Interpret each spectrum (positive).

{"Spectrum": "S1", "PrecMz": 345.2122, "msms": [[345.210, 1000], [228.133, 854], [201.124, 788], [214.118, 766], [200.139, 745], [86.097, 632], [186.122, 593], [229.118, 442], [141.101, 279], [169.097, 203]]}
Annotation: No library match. No formula scored well. Fragments with one fitting formula: 169.097 C8H13N2O2+, 86.097 C5H12N+. Eluted at 1.8 min.

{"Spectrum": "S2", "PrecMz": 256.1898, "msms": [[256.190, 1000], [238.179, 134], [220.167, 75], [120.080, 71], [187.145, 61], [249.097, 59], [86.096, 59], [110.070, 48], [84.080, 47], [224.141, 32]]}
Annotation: Ion formula probably C14H26NO3+. This scan alone may not settle the call. Eluted at 1.8 min.

{"Spectrum": "S3", "PrecMz": 328.2222, "msms": [[328.223, 1000, "C16H30N3O4+ precursor"], [229.155, 770, "C11H21N2O3+"], [326.176, 466], [215.141, 365, "C13H17N3+•"], [86.097, 344, "C5H12N+"], [129.103, 243, "C6H13N2O+"], [185.167, 156], [213.159, 147, "C11H21N2O2+"], [84.081, 139, "C5H10N+"], [116.070, 136]]}
Annotation: Tentatively Ile-Pro-Val, CCC(C)C(N)C(=O)N1CCCC1C(=O)NC(C(=O)O)C(C)C or a related isomer (C16H29N3O4, [M+H]+). Eluted at 1.9 min.
Chance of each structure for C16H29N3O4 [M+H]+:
- CCC(C)C(NC(=O)C1CCCN1C(=O)C(N)C(C)C)C(=O)O: 0.24
- Diprotin B, CC(C)CC(NC(=O)C1CCCN1C(=O)C(N)C(C)C)C(=O)O: 0.17
- Ile-Pro-Val, CCC(C)C(N)C(=O)N1CCCC1C(=O)NC(C(=O)O)C(C)C: 0.07
- other: 0.52

{"Spectrum": "S4", "PrecMz": 366.2017, "msms": [[364.187, 1000], [86.096, 753, "C5H12N+"], [185.128, 623, "C9H17N2O2+"], [157.133, 440, "C8H17N2O+"], [263.139, 415, "C14H19N2O3+"], [366.201, 295, "C18H28N3O5+ precursor"], [120.081, 238, "C8H10N+"], [182.081, 210, "C9H12NO3+"], [215.141, 208, "C13H17N3+•"], [129.102, 199, "C6H13N2O+"]]}
Annotation: Ion C18H28N3O5+, likely [M+H]+ of C18H27N3O5; structure open. Eluted at 1.9 min.
Chance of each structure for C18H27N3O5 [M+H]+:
- Leu-Ala-Tyr, CC(C)CC(N)C(=O)NC(C)C(=O)NC(Cc1ccc(O)cc1)C(=O)O: 0.12
- Ala-Leu-Tyr, CC(C)CC(NC(=O)C(C)N)C(=O)NC(Cc1ccc(O)cc1)C(=O)O: 0.07
- Ile-Ala-Tyr, CCC(C)C(N)C(=O)NC(C)C(=O)NC(Cc1ccc(O)cc1)C(=O)O: 0.06
- Ala-Ile-Tyr, CCC(C)C(NC(=O)C(C)N)C(=O)NC(Cc1ccc(O)cc1)C(=O)O: 0.06
- Leu-Ser-Phe, CC(C)CC(N)C(=O)NC(CO)C(=O)NC(Cc1ccccc1)C(=O)O: 0.05
- other: 0.64

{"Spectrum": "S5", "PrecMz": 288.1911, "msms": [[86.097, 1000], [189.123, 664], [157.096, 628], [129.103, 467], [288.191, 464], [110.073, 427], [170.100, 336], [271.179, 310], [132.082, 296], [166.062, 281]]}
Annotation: The ion is C13H26N3O4+. This scan alone may not settle the call. Eluted at 1.9 min.

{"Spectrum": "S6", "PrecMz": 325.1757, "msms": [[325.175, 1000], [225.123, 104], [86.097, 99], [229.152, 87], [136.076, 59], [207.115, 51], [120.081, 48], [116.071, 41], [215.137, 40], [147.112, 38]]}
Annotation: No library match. No formula scored well. Fragments with one fitting formula: 136.076 C8H10NO+, 120.081 C8H10N+, 116.071 C5H10NO2+. Eluted at 1.9 min.

{"Spectrum": "S7", "PrecMz": 304.1653, "msms": [[304.165, 1000, "C16H22N3O3+ precursor"], [188.071, 793, "C11H10NO2+"], [205.098, 645, "C11H13N2O2+"], [159.092, 354, "C10H11N2+"], [287.139, 266, "C16H19N2O3+"], [146.059, 187], [132.082, 179], [86.095, 153], [171.114, 151, "C8H15N2O2+"], [143.118, 120, "C7H15N2O+"]]}
Annotation: Tentatively Val-trp, CC(C)C(N)C(=O)NC(Cc1c[nH]c2ccccc12)C(=O)O or a related isomer (C16H21N3O3, [M+H]+). Likely class: Carboxylic acids and derivatives. Eluted at 1.9 min.
Chance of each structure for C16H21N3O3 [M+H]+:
- Val-trp, CC(C)C(N)C(=O)NC(Cc1c[nH]c2ccccc12)C(=O)O: 0.59
- 2-(2-aminopentanoylamino)-3-(1H-indol-3-yl)propanoic acid, CCCC(N)C(=O)NC(Cc1c[nH]c2ccccc12)C(=O)O: 0.05
- NCCCCC(=O)NC(Cc1c[nH]c2ccccc12)C(=O)O (in silico): 0.03
- other: 0.33

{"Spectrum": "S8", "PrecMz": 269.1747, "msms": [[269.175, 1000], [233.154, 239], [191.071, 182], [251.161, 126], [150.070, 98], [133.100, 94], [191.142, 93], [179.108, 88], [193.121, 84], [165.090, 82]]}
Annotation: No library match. No formula scored well. Mass differences fit 2 H2O to 233.154. Eluted at 2.0 min.

{"Spectrum": "S9", "PrecMz": 192.0652, "msms": [[146.060, 1000, "C9H8NO+"], [174.055, 371, "C10H8NO2+"], [192.065, 367, "C10H10NO3+ precursor"], [147.063, 106], [128.050, 62, "C9H6N+"], [175.061, 38], [132.045, 30], [114.052, 30], [120.048, 28], [149.075, 25]]}
Annotation: [M+H]+ of C10H9NO3; best candidate, uncertain: (2-oxo-2,3-dihydro-1H-indol-3-yl)acetic acid, O=C(O)CC1C(O)=Nc2ccccc21. Eluted at 2.0 min.
Chance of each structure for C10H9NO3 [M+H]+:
- (2-oxo-2,3-dihydro-1H-indol-3-yl)acetic acid, O=C(O)CC1C(O)=Nc2ccccc21: 0.53
- 4-hydroxy-1,2-dihydroquinoline-2-carboxylic acid, O=C(O)C1C=C(O)c2ccccc2N1: 0.03
- other: 0.44

{"Spectrum": "S10", "PrecMz": 352.1870, "msms": [[187.107, 1000, "C8H15N2O3+"], [159.112, 861, "C7H15N2O2+"], [86.096, 482, "C5H12N+"], [120.082, 399, "C8H10N+"], [166.085, 321], [136.075, 245, "C8H10NO+"], [350.168, 156], [150.054, 134], [129.100, 127], [310.156, 121]]}
Annotation: Ion formula probably C17H26N3O5+. Eluted at 2.0 min.
Chance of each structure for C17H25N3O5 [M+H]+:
- Ser-Val-Phe, CC(C)C(NC(=O)C(N)CO)C(=O)NC(Cc1ccccc1)C(=O)O: 0.38
- CC(C)C(NC(=O)C(O)CN)C(=O)NC(Cc1ccccc1)C(=O)O: 0.05
- other: 0.57

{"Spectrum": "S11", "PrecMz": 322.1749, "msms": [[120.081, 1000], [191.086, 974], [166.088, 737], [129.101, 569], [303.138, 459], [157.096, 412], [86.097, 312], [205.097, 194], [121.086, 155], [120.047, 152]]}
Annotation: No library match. No formula scored well. Fragments with one fitting formula: 120.081 C8H10N+. Eluted at 2.0 min.

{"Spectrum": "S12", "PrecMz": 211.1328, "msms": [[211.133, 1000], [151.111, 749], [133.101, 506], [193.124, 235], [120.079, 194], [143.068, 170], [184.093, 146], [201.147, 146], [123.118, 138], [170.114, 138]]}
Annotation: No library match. No formula scored well. Mass differences fit C2H4O2 to 151.111. Fragments with one fitting formula: 133.101 C10H13+. Eluted at 2.0 min.

{"Spectrum": "S13", "PrecMz": 394.1966, "msms": [[392.183, 1000], [261.090, 948, "C18H13O2+"], [86.097, 834, "C5H12N+"], [120.081, 796, "C8H10N+"], [136.076, 724, "C8H10NO+"], [233.094, 600], [392.215, 513], [229.118, 449, "C10H17N2O4+"], [229.158, 405, "C16H21O+"], [243.134, 383, "C11H19N2O4+"]]}
Annotation: Ion C19H28N3O6+, likely [M+H]+ of C19H27N3O6; structure open. Eluted at 2.1 min.
Chance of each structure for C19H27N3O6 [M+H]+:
- Asp-Leu-Phe, CC(C)CC(NC(=O)C(N)CC(=O)O)C(=O)NC(Cc1ccccc1)C(=O)O: 0.14
- Leu-Asp-Phe, CC(C)CC(N)C(=O)NC(CC(=O)O)C(=O)NC(Cc1ccccc1)C(=O)O: 0.07
- Asp-Ile-Phe, CCC(C)C(NC(=O)C(N)CC(=O)O)C(=O)NC(Cc1ccccc1)C(=O)O: 0.06
- Leu-Phe-Asp, CC(C)CC(N)C(=O)NC(Cc1ccccc1)C(=O)NC(CC(=O)O)C(=O)O: 0.04
- other: 0.69

{"Spectrum": "S14", "PrecMz": 279.1699, "msms": [[86.097, 1000, "C5H12N+"], [279.172, 429, "C15H23N2O3+ precursor"], [120.080, 163, "C8H10N+"], [84.080, 134, "C5H10N+"], [232.094, 113], [213.120, 101], [220.132, 97, "C13H18NO2+"], [189.080, 77], [228.176, 77], [159.122, 75]]}
Annotation: Ion C15H23N2O3+, likely [M+H]+ of C15H22N2O3; structure open. Eluted at 2.1 min.
Chance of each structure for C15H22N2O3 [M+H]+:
- H-Leu-Phe-OH, CC(C)CC(N)C(=O)NC(Cc1ccccc1)C(=O)O: 0.09
- H-Ile-Phe, CCC(C)C(N)C(=O)NC(Cc1ccccc1)C(=O)O: 0.04
- other: 0.87

{"Spectrum": "S15", "PrecMz": 258.2061, "msms": [[258.206, 1000, "C14H28NO3+ precursor"], [240.195, 227, "C14H26NO2+"], [222.186, 63, "C14H24NO+"], [241.201, 24], [223.188, 9], [207.127, 8], [171.088, 8], [120.091, 8], [86.096, 7], [201.109, 7]]}
Annotation: Ion C14H28NO3+, likely [M+H]+ of C14H27NO3; structure open. This scan alone may not settle the call. Eluted at 2.1 min.

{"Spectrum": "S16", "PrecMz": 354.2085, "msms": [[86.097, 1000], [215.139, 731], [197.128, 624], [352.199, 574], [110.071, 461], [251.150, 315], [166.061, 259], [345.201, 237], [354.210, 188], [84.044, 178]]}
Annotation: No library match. No formula scored well. Fragments with one fitting formula: 110.071 C5H8N3+, 86.097 C5H12N+, 84.044 C4H6NO+. Eluted at 2.1 min.

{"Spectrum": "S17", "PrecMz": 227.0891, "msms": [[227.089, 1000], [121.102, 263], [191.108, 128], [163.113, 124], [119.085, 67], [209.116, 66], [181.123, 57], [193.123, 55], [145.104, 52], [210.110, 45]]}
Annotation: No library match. No formula scored well. Eluted at 2.1 min.

{"Spectrum": "S18", "PrecMz": 227.1279, "msms": [[227.126, 1000, "C12H19O4+ precursor"], [121.102, 702], [191.107, 513, "C12H15O2+"], [163.112, 452, "C11H15O+"], [209.117, 452, "C12H17O3+"], [181.121, 242], [152.069, 177], [145.101, 175, "C11H13+"], [135.116, 133, "C10H15+"], [149.099, 110]]}
Annotation: The ion is C12H19O4+. Eluted at 2.1 min.

{"Spectrum": "S19", "PrecMz": 346.2334, "msms": [[215.139, 1000, "C10H19N2O3+"], [187.143, 915, "C9H19N2O2+"], [86.096, 665, "C5H12N+"], [233.148, 608], [346.231, 428, "C16H32N3O5+ precursor"], [132.102, 220, "C6H14NO2+"], [216.141, 161], [227.175, 131, "C12H23N2O2+"], [142.124, 122], [199.180, 102, "C11H23N2O+"]]}
Annotation: Tentatively Ile-Thr-Leu, CCC(C)C(N)C(=O)NC(C(=O)NC(CC(C)C)C(=O)O)C(C)O or a related isomer (C16H31N3O5, [M+H]+). Eluted at 2.1 min.

{"Spectrum": "S20", "PrecMz": 245.1859, "msms": [[245.186, 1000, "C12H25N2O3+ precursor"], [146.117, 913, "C7H16NO2+"], [86.097, 484, "C5H12N+"], [132.102, 79, "C6H14NO2+"], [213.161, 73], [227.124, 71], [163.106, 61], [152.070, 47], [147.120, 42], [213.132, 42]]}
Annotation: Ion formula probably C12H25N2O3+. The call may need more than this one scan. Eluted at 2.2 min.

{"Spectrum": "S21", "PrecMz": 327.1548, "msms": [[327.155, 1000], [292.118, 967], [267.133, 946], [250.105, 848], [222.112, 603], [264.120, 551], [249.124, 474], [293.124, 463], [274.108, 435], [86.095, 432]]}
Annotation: The ion is C15H23N2O6+. This scan alone may not settle the call. Eluted at 2.3 min.

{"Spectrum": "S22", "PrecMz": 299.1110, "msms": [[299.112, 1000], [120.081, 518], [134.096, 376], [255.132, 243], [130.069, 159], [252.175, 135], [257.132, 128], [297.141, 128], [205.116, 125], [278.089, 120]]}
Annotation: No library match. No formula scored well. Fragments with one fitting formula: 134.096 C9H12N+, 120.081 C8H10N+. Eluted at 2.3 min.

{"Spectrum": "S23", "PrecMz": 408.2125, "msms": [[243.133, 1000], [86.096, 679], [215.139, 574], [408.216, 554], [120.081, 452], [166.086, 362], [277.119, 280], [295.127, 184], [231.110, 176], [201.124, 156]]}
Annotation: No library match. Formula candidates: C20H30N3O6+, score 0.21. Fragments with one fitting formula: 120.081 C8H10N+, 86.096 C5H12N+. Eluted at 2.3 min.

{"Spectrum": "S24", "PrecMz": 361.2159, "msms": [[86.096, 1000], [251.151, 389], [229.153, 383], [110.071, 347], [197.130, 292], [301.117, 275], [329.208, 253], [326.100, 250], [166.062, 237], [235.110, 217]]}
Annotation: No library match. No formula scored well. Fragments with one fitting formula: 110.071 C5H8N3+, 86.096 C5H12N+. Eluted at 2.3 min.

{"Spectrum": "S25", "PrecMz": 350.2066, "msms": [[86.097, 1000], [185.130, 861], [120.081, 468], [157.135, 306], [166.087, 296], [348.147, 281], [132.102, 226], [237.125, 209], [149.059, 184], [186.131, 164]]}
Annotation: Ion C18H28N3O4+, likely [M+H]+ of C18H27N3O4; structure open. Eluted at 2.4 min.

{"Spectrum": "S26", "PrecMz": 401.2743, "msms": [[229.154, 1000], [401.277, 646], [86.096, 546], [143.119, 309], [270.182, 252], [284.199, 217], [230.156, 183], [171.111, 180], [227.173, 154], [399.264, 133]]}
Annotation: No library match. No formula scored well. Fragments with one fitting formula: 86.096 C5H12N+. Eluted at 2.4 min.

{"Spectrum": "S27", "PrecMz": 380.2175, "msms": [[215.139, 1000, "C10H19N2O3+"], [187.144, 958, "C9H19N2O2+"], [380.218, 557, "C19H30N3O5+ precursor"], [86.098, 405], [120.082, 393], [221.126, 278], [249.125, 165, "C16H15N3+•"], [279.170, 155, "C15H23N2O3+"], [101.071, 122, "C4H9N2O+"], [265.159, 122]]}
Annotation: Tentatively Thr-Leu-Phe, CC(C)CC(NC(=O)C(N)C(C)O)C(=O)NC(Cc1ccccc1)C(=O)O or a related isomer (C19H29N3O5, [M+H]+). Likely class: Polypeptides. Eluted at 2.4 min.
Chance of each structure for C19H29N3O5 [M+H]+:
- Thr-Leu-Phe, CC(C)CC(NC(=O)C(N)C(C)O)C(=O)NC(Cc1ccccc1)C(=O)O: 0.16
- Thr-Ile-Phe, CCC(C)C(NC(=O)C(N)C(C)O)C(=O)NC(Cc1ccccc1)C(=O)O: 0.08
- other: 0.76

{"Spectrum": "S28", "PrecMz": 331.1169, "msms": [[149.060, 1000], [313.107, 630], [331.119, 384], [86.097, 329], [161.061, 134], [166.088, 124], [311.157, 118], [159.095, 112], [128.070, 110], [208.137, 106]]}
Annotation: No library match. No formula scored well. Mass differences fit H2O to 313.107. Fragments with one fitting formula: 128.070 C6H10NO2+. Eluted at 2.4 min.

{"Spectrum": "S29", "PrecMz": 413.2757, "msms": [[229.154, 1000, "C11H21N2O3+"], [86.097, 172, "C5H12N+"], [413.276, 135, "C20H37N4O5+ precursor"], [230.157, 99], [157.132, 96], [185.131, 55], [284.192, 50], [298.210, 37], [231.165, 31], [213.156, 29]]}
Annotation: Ion C20H37N4O5+, likely [M+H]+ of C20H36N4O5; structure open. This scan alone may not settle the call. Eluted at 2.5 min.

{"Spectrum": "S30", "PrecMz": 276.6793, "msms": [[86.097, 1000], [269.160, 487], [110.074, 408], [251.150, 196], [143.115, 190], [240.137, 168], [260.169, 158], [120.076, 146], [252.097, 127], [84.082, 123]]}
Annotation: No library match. No formula scored well. Eluted at 2.5 min.

{"Spectrum": "S31", "PrecMz": 358.2695, "msms": [[227.176, 1000], [86.097, 865, "C5H12N+"], [199.181, 617, "C11H23N2O+"], [358.271, 365, "C18H36N3O4+ precursor"], [245.186, 178, "C12H25N2O3+"], [228.177, 112], [200.183, 96], [199.150, 89], [120.081, 79, "C8H10N+"], [87.097, 57]]}
Annotation: The ion is C18H36N3O4+. Eluted at 2.5 min.

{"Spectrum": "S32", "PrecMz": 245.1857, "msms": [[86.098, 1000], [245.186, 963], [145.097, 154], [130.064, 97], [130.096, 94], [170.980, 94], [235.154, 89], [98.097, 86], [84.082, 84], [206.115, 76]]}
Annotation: Ion formula probably C12H25N2O3+. Eluted at 2.6 min.

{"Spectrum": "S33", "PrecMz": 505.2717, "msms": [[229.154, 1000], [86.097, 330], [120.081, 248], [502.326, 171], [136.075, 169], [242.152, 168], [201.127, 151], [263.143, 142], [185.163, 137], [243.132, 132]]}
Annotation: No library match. No formula scored well. Fragments with one fitting formula: 86.097 C5H12N+. Eluted at 2.6 min.

{"Spectrum": "S34", "PrecMz": 259.2013, "msms": [[146.118, 1000, "C7H16NO2+"], [259.202, 685, "C13H27N2O3+ precursor"], [86.096, 564, "C5H12N+"], [160.131, 125], [227.178, 100], [147.119, 94], [254.112, 91], [235.141, 81], [118.068, 79], [236.110, 77]]}
Annotation: Ion C13H27N2O3+, likely [M+H]+ of C13H26N2O3; structure open. Eluted at 2.6 min.
Chance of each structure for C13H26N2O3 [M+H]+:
- Leu-leu-ome, COC(=O)C(CC(C)C)NC(=O)C(N)CC(C)C: 0.06
- CCC(C)C(NC(=O)C(N)CC(C)C)C(=O)OC (in silico): 0.04
- other: 0.90

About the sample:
Sample origin: Mus musculus
Mass spectrometer: Bruker impact HD (Q-TOF)
Preparation in this study: Tissue and biofluid extracts analysed by LC-MS/MS on a Bruker impact HD Q-TOF.
Sample: treatment: saline (vehicle control); time: embryonic day 17.5
Data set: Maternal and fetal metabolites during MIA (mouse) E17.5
